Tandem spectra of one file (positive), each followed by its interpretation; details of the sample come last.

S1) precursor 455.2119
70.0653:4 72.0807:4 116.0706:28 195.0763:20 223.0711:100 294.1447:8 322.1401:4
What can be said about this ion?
Tentative composition C20H31N4O8+. Another ion of the same compound would help confirm this. (p = 0.78). Retention 154 s.
Annotated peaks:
- 116.0706 C5H10NO2+
- 195.0763 C9H11N2O3+
- 223.0711 C10H11N2O4+
- 294.1447 C14H20N3O4+

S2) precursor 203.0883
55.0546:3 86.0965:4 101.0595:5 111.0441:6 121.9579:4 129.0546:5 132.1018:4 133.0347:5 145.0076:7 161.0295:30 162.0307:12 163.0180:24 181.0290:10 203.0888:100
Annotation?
By mass alone: 129.0546 C6H9O3+. Retention 155 s.

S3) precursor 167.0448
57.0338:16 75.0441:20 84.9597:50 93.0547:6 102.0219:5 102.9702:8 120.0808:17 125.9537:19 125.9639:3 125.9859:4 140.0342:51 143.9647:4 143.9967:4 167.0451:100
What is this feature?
Composition C7H7N2O3+; not identified further. A better scan would help confirm this. Retention 153 s.

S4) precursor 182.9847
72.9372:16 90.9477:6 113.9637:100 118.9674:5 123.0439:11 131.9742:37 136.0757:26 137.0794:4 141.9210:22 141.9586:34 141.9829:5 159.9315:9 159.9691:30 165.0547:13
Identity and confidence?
Reads as inorganic or metal-containing ion. (p = 0.80). Retention 165 s.

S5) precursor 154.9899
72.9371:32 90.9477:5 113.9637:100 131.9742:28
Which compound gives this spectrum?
Reads as inorganic or metal-containing ion. (p = 0.80). Retention 158 s.

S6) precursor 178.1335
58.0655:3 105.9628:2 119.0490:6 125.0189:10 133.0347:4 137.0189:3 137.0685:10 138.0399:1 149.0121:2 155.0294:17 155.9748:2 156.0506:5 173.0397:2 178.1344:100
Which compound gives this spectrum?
Tentative composition C10H16N3+. The call may need more than this one scan. Retention 160 s.

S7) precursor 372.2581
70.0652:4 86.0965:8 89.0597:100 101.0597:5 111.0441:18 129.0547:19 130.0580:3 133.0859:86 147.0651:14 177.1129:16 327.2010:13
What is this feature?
C16H38NO8+; most likely C16H34O8 as [M+NH4]+. No structure assigned. Class: Organooxygen compounds. A better scan would help confirm this. (p = 0.92). Retention 174 s.
Annotated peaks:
- 89.0597 C4H9O2+
- 101.0597 C5H9O2+
- 111.0441 C6H7O2+
- 129.0547 C6H9O3+
- 133.0859 C6H13O3+
- 147.0651 C6H11O4+
- 177.1129 C8H17O4+
- 327.2010 C14H31O8+ (C2H7N lost)
Ranked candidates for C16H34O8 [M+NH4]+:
- CCOCCOCCOCCOCCOCCOCCOCCO 29%
- something else 71%

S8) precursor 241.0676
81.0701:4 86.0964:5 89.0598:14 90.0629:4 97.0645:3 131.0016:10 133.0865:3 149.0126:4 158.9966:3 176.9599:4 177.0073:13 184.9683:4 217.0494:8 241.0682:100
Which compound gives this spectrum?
By mass alone: 97.0645 C6H9O+, 89.0598 C4H9O2+, 81.0701 C6H9+. Retention 157 s.

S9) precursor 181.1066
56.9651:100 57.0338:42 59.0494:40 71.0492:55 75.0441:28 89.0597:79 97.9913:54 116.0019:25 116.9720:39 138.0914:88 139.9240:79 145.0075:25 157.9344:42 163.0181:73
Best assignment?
C7H17O5+; most likely C7H16O5 as [M+H]+. No structure assigned. Some main peaks are unassigned, so the spectrum may be mixed. Retention 154 s.

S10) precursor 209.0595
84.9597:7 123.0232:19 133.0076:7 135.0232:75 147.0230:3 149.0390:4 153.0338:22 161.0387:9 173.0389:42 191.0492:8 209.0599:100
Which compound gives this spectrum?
Losses from the precursor: H2O to 191.0492, 2 H2O to 173.0389. Formula candidates: C14H9O2+ (score 0.85, explains 73%). Retention 162 s.

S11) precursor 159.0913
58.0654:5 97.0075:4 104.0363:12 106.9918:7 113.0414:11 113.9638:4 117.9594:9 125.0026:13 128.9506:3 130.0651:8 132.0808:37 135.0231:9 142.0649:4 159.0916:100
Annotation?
Tentative composition C10H11N2+. (p = 0.76). Retention 160 s.
Annotated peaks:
- 104.0363 C6H4N2+•
- 130.0651 C9H8N+ (CH3N lost)
- 132.0808 C9H10N+ (HCN lost)
- 142.0649 C10H8N+ (NH3 lost)
- 159.0916 precursor

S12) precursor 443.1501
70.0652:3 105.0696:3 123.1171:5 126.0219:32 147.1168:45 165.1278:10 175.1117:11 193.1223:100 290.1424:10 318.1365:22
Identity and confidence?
By mass alone: 165.1278 C11H17O+, 147.1168 C11H15+, 123.1171 C9H15+. Formula candidates: C16H31N2O8S2+ (score 0.12, explains 93%). Retention 169 s.

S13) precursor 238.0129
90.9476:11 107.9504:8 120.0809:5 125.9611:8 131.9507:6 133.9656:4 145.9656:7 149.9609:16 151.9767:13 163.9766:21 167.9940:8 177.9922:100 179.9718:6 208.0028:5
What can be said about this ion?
Reads as inorganic or metal-containing ion. (p = 0.80). Retention 170 s.

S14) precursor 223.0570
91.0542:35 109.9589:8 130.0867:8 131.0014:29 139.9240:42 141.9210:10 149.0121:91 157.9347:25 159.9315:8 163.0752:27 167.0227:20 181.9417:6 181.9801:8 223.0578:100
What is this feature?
Composition C9H12NaO5+; not identified further. Another ion of the same compound would help confirm this. Some main peaks are unassigned, so the spectrum may be mixed. Retention 169 s.

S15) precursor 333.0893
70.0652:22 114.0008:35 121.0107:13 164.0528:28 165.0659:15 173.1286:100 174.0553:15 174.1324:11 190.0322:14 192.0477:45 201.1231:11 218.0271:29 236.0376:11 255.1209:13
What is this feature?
Tentative composition C16H17N2O4S+. (p = 0.50). Retention 176 s.
Annotated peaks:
- 70.0652 C4H8N+
- 114.0008 C4H4NOS+
- 121.0107 C7H5S+
- 164.0528 C9H10NS+
- 165.0659 C8H9N2O2+
- 174.0553 C10H8NO2+
- 190.0322 C10H8NOS+
- 192.0477 C10H10NOS+
- 218.0271 C11H8NO2S+
- 236.0376 C11H10NO3S+ (C5H7NO lost)
Ranked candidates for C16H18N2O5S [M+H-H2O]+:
- CC1(C)SC2C(NC(=O)C(O)c3ccccc3)C(=O)N2C1C(=O)O 10%
- something else 90%

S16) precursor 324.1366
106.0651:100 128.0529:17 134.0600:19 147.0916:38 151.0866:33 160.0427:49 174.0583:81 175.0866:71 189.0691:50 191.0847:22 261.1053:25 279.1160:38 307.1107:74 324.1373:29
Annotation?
[M+H]+ of C15H21N3O3S, probably CC1(C)SC(CNC(=O)C(N)c2ccccc2)NC1C(=O)O. Class: Carboxylic acids and derivatives. (p = 0.71). Retention 163 s.
Annotated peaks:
- 106.0651 C7H8N+ (piece *C(N)c1ccccc1)
- 128.0529 C6H10NS+
- 134.0600 C8H8NO+ (piece *C(=O)C(N)c1ccccc1)
- 147.0916 C9H11N2+
- 151.0866 C8H11N2O+ (piece *NC(=O)C(N)c1ccccc1)
- 160.0427 C6H10NO2S+ (piece *C1NC(C(=O)O)C(C)(C)S1)
- 174.0583 C7H12NO2S+ (piece *CC1NC(C(=O)O)C(C)(C)S1)
- 175.0866 C10H11N2O+
- 189.0691 C7H13N2O2S+ (piece *NCC1NC(C(=O)O)C(C)(C)S1)
- 191.0847 C7H15N2O2S+ (piece *NCC1NC(C(=O)O)C(C)(C)S1)
- 261.1053 C14H17N2OS+ (CH5NO2 lost)
- 279.1160 C14H19N2O2S+ (CH3NO lost)
- 307.1107 C15H19N2O3S+ (NH3 lost)
- 324.1373 precursor
Ranked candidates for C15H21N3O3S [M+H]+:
- CC1(C)SC(CNC(=O)C(N)c2ccccc2)NC1C(=O)O 71%
- something else 29%

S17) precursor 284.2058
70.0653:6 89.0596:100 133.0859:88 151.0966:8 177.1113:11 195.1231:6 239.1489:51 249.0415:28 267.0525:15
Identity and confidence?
[M+NH4]+ of C12H26O6; best candidate, uncertain: 3,6,9,12,15-Pentaoxaheptadecan-1-ol, CCOCCOCCOCCOCCOCCO. (p = 0.53). Retention 154 s.
Annotated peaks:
- 89.0596 C4H9O2+
- 133.0859 C6H13O3+
- 151.0966 C6H15O4+
- 195.1231 C8H19O5+ (C4H11NO lost)
- 239.1489 C10H23O6+ (C2H7N lost)
Ranked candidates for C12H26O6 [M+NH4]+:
- 3,6,9,12,15-Pentaoxaheptadecan-1-ol, CCOCCOCCOCCOCCOCCO 53%
- something else 47%

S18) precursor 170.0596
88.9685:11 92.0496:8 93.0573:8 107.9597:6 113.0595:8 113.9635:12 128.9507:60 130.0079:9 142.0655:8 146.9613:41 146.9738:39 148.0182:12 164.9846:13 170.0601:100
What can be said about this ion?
Composition C11H8NO+; not identified further. A better scan would help confirm this. Retention 160 s.

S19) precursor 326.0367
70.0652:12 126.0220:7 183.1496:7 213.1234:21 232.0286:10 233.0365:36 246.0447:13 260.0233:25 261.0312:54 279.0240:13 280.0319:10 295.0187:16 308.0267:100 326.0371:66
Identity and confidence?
[M+H]+ of C11H11N5O3S2, probably Urothion, CSc1c(C(O)CO)sc2nc3nc(N)[nH]c(=O)c3nc12. (p = 0.76). Retention 157 s.
Annotated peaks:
- 70.0652 C4H8N+
- 232.0286 C9H6N5OS+ (C2H6O2S lost)
- 233.0365 C9H7N5OS+•
- 246.0447 C10H8N5OS+ (CH4O2S lost)
- 260.0233 C10H6N5O2S+ (CH6OS lost)
- 261.0312 C10H7N5O2S+•
- 279.0240 C10H9N5OS2+•
- 280.0319 C10H10N5OS2+ (CH2O2 lost)
- 295.0187 C10H9N5O2S2+•
- 308.0267 C11H10N5O2S2+ (H2O lost)
- 326.0371 precursor
Ranked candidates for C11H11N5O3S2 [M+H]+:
- Urothion, CSc1c(C(O)CO)sc2nc3nc(N)[nH]c(=O)c3nc12 76%
- something else 24%

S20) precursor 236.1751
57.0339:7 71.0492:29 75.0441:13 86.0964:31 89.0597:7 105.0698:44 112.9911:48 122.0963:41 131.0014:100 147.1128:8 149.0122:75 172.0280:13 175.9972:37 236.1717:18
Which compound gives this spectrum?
Tentative composition C13H22N3O+. Another ion of the same compound would help confirm this. Some main peaks are unassigned, so the spectrum may be mixed. Retention 153 s.

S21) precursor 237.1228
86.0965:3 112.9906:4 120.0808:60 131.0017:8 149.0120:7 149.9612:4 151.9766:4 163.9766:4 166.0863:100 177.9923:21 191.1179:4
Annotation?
Tentatively Ala-phe, CC(N)C(=O)NC(Cc1ccccc1)C(=O)O or a related isomer (C12H16N2O3, [M+H]+). A better scan would help confirm this. (p = 0.52). Retention 160 s.
Annotated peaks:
- 120.0808 C8H10N+
- 166.0863 C9H12NO2+ (C3H5NO lost)
Ranked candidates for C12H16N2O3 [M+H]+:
- Ala-phe, CC(N)C(=O)NC(Cc1ccccc1)C(=O)O 31%
- beta-Ala-Phe, NCCC(=O)NC(Cc1ccccc1)C(=O)O 19%
- something else 50%

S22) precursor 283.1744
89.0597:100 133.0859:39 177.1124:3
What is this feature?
[M+H]+ of C12H26O7, probably Hexaethylene glycol, OCCOCCOCCOCCOCCOCCO. Class: Organooxygen compounds. (p = 0.83). Retention 166 s.
Annotated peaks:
- 89.0597 C4H9O2+ (piece *CCOCCO)
- 133.0859 C6H13O3+ (piece *CCOCCOCCO)
Ranked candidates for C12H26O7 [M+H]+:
- Hexaethylene glycol, OCCOCCOCCOCCOCCOCCO 83%
- something else 17%

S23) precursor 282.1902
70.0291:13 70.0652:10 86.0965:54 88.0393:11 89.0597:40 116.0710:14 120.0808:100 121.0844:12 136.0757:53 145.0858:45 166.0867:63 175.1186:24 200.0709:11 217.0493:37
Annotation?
Composition C12H28NO6+; not identified further. A better scan would help confirm this. (p = 0.94). Retention 163 s.
Annotated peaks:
- 89.0597 C4H9O2+
- 145.0858 C7H13O3+
- 166.0867 C9H12NO2+

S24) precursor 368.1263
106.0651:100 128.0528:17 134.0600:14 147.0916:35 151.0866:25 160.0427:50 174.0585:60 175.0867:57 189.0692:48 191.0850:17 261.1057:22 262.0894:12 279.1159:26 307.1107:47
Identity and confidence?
Tentatively CC1(C)SC(C(NC(=O)C(N)c2ccccc2)C(=O)O)NC1C(=O)O or a related isomer (C16H21N3O5S, [M+H]+). Class: Carboxylic acids and derivatives. (p = 0.60). Retention 163 s.
Annotated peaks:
- 106.0651 C7H8N+
- 128.0528 C6H10NS+
- 134.0600 C8H8NO+
- 147.0916 C9H11N2+
- 151.0866 C8H11N2O+
- 160.0427 C6H10NO2S+
- 174.0585 C7H12NO2S+
- 175.0867 C10H11N2O+
- 261.1057 C14H17N2OS+
- 262.0894 C14H16NO2S+
- 279.1159 C14H19N2O2S+ (C2H3NO3 lost)
- 307.1107 C15H19N2O3S+ (CH3NO2 lost)
Ranked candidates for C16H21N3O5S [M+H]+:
- CC1(C)SC(C(NC(=O)C(N)c2ccccc2)C(=O)O)NC1C(=O)O 60%
- something else 40%

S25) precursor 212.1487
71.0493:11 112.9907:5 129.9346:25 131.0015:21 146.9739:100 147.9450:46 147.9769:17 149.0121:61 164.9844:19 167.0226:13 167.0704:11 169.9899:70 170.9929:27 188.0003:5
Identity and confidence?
Tentative composition C8H22NO5+. Another ion of the same compound would help confirm this. Some main peaks are unassigned, so the spectrum may be mixed. Retention 154 s.

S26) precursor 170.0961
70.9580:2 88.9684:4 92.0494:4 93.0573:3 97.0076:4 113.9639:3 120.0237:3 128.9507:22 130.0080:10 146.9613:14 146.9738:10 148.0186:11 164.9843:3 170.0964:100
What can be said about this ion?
Tentative composition C12H12N+. Retention 170 s.

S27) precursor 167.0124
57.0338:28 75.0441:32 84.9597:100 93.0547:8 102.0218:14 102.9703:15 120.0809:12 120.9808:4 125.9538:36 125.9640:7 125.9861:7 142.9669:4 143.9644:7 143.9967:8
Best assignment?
Reads as inorganic or metal-containing ion. A better scan would help confirm this. (p = 0.78). Retention 173 s.

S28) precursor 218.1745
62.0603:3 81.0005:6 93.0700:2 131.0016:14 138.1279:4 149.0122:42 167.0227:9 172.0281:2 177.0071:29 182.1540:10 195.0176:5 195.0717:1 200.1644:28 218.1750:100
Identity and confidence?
Composition C11H24NO3+; not identified further. Retention 173 s.

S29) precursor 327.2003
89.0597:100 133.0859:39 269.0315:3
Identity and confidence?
[M+H]+ of C14H30O8, probably heptaethylene glycol, OCCOCCOCCOCCOCCOCCOCCO. Class: Organooxygen compounds. (p = 0.84). Retention 175 s.
Annotated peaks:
- 89.0597 C4H9O2+ (piece *CCOCCO)
- 133.0859 C6H13O3+ (piece *CCOCCOCCO)
Ranked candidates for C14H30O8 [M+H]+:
- heptaethylene glycol, OCCOCCOCCOCCOCCOCCOCCO 84%
- something else 16%

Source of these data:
Source: Panthera leo
Acquired on: Q Exactive
Extract: 50% methanol
Method: LC-MS/MS, Q Exactive, DDA
Material: feces
Study: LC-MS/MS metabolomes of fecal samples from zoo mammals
Keywords: Feces
